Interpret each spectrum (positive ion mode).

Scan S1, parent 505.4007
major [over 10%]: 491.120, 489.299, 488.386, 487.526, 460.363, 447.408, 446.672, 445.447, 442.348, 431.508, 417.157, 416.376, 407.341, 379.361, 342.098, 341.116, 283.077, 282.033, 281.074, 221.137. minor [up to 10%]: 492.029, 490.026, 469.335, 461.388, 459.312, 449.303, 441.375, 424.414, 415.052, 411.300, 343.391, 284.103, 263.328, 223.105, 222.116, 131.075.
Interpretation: Reads as siloxane background ion. A better scan would help confirm this. Observed at 53.8 min.

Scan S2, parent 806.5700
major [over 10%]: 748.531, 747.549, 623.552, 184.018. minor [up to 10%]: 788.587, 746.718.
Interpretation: Ion formula probably C44H82NNaO8P+. This ion alone may not settle the call. Observed at 53.7 min.

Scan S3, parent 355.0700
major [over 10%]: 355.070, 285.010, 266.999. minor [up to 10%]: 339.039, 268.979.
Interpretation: Reads as siloxane background ion. Observed at 53.2 min.

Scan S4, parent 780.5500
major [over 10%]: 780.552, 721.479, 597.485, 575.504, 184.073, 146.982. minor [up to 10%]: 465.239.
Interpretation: Peaks explained: 721.479 C39H71NaO8P+, 146.982 C2H5NaO4P+. Likely formula C42H80NO8P ([M+Na]+, ion C42H80NNaO8P+). Observed at 52.2 min.

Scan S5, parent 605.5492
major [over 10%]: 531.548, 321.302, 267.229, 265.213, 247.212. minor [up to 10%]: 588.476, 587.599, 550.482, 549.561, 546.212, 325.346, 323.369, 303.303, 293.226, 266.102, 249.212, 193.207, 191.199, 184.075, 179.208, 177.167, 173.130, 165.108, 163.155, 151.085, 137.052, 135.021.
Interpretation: Ion formula C39H73O4+; adduct and structure open. A better scan would help confirm this. Observed at 51.7 min.

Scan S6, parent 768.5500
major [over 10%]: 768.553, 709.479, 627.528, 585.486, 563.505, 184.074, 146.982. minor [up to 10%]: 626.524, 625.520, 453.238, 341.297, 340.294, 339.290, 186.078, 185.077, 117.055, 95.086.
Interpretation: Fragments: 709.479 C38H71NaO8P+, 626.524 C35H74NNaO4P+, 563.505 C36H67O4+, 339.290 C21H39O3+, 146.982 C2H5NaO4P+. Ion formula probably C41H80NNaO8P+. Class: Glycerophospholipids. Observed at 53.7 min.

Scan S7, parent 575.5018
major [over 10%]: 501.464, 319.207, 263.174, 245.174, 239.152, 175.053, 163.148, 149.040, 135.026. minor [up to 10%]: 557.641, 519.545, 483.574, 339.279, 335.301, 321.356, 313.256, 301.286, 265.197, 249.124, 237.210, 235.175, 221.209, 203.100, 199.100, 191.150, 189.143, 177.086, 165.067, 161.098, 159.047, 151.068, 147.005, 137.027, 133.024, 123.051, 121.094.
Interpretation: Ion formula C37H67O4+; adduct and structure open. A better scan would help confirm this. Observed at 52.7 min.

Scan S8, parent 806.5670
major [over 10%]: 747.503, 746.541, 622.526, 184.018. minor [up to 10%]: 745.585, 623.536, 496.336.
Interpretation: Ion formula probably C46H81NO8P+. A better scan would help confirm this. Observed at 51.7 min.

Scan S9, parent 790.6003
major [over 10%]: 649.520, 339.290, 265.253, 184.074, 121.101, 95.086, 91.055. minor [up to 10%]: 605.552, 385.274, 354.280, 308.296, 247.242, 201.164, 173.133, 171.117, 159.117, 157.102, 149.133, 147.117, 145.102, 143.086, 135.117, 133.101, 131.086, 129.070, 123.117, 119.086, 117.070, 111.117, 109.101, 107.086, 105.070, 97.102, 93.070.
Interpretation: By mass alone: 121.101 C9H13+, 95.086 C7H11+, 91.055 C7H7+. Observed at 51.9 min.

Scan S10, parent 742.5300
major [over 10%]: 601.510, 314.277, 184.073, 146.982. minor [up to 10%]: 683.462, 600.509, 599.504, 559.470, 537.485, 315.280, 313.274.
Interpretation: Ion formula probably C41H75NO8P+. What was isolated is the M+2 isotope of that ion. Observed at 52.1 min.

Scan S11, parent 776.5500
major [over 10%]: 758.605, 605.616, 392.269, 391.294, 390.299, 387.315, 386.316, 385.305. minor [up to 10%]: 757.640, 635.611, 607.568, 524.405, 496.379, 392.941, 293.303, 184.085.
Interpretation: Ion formula probably C45H77NO7P+. What was isolated is the M+2 isotope of that ion. Observed at 53.8 min.

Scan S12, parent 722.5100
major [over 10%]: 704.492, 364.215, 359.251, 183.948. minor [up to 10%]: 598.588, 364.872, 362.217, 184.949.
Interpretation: Ion formula C41H73NO7P+; adduct and structure open. Class: Glycerophospholipids. A better scan would help confirm this. Observed at 52.0 min.

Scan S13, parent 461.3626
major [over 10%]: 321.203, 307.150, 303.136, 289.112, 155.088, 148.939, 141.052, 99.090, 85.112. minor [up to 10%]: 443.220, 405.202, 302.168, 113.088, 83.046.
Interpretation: Ion formula probably C29H49O4+. A better scan would help confirm this. Some main peaks are unassigned, so the spectrum may be mixed. Observed at 52.8 min.

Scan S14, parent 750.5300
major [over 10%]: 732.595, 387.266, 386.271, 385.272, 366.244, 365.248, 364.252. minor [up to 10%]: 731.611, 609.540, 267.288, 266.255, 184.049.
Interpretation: Ranked ion formulas (unconfirmed): C39H77NO10P+, score 0.21. Observed at 53.3 min.

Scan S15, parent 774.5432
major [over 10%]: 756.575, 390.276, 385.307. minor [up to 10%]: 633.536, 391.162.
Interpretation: Ion formula C45H77NO7P+; adduct and structure open. Class: Glycerophospholipids. A better scan would help confirm this. Observed at 53.7 min.

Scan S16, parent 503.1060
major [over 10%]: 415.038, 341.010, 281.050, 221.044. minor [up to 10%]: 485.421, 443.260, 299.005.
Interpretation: Reads as siloxane background ion. Observed at 52.4 min.

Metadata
Source: Mus musculus
Mass spectrometer: LTQ Orbitrap Velos
Preparation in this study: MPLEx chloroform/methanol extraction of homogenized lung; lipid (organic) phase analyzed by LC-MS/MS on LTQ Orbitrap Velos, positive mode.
Run details: method: lipidomics LC-MS/MS positive mode, LTQ Orbitrap Velos; time: 4 days; material: lung
Data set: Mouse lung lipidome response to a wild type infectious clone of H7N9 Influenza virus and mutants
